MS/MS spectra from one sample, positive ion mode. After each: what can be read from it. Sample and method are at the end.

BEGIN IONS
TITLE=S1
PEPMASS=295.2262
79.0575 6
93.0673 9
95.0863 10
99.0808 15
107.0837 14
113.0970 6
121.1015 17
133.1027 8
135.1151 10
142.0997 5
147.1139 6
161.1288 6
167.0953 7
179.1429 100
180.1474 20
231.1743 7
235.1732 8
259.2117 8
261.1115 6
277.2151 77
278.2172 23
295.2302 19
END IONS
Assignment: Tentatively the lipid FA 18:3;O (C18H30O3, [M+H]+). This scan alone may not settle the call. Retention time: 5.9 min.

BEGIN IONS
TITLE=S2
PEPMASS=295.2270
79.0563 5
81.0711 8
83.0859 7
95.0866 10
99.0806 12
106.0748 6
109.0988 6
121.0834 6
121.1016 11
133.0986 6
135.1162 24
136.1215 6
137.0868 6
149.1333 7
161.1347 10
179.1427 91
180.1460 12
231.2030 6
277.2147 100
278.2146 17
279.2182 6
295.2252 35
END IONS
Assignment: Tentatively the lipid FA 18:3;O (C18H30O3, [M+H]+). This scan alone may not settle the call. Retention time: 5.9 min.

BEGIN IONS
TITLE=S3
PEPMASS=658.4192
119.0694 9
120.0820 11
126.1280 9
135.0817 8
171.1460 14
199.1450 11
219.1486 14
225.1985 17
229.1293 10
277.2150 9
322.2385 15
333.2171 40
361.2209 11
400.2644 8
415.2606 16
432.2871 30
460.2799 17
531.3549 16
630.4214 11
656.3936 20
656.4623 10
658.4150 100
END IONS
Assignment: Losses from the precursor: CO to 630.4214. Small ions: 126.1280 C8H16N+, 119.0694 C5H11O3+. Retention time: 5.9 min.

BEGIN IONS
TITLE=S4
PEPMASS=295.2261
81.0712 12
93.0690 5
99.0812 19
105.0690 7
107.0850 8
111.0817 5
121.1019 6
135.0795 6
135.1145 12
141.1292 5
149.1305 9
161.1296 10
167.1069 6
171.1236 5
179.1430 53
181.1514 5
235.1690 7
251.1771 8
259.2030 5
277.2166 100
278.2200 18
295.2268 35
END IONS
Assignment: Ion formula C18H31O3+; adduct and structure open. This scan alone may not settle the call. Retention time: 5.9 min.

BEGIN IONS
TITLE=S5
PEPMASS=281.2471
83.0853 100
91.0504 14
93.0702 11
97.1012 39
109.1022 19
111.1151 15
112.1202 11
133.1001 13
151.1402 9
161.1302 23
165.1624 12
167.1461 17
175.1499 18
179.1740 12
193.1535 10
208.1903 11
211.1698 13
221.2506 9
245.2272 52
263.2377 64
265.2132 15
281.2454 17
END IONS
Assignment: Ion formula C18H33O2+; adduct and structure open. Retention time: 5.9 min.

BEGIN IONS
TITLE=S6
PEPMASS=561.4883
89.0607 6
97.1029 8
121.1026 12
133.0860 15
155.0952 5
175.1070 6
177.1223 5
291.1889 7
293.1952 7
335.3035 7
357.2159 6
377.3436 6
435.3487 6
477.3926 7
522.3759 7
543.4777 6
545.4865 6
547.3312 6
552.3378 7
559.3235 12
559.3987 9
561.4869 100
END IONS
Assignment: Tentative composition C36H65O4+. Retention time: 5.9 min.

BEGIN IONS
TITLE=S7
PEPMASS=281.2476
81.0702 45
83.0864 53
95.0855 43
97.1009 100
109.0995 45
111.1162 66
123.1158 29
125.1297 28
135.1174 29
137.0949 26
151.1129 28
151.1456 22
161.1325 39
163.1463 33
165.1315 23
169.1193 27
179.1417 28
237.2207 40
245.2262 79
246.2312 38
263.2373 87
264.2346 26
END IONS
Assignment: Ion formula C18H33O2+; adduct and structure open. This scan alone may not settle the call. Retention time: 5.9 min.

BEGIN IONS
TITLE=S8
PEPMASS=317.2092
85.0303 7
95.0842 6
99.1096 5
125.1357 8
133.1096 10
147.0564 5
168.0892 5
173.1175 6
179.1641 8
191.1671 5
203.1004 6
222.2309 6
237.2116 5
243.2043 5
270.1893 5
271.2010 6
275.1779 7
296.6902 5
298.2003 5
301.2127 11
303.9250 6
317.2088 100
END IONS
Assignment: Tentative composition C18H30NaO3+. This scan alone may not settle the call. Retention time: 6.0 min.
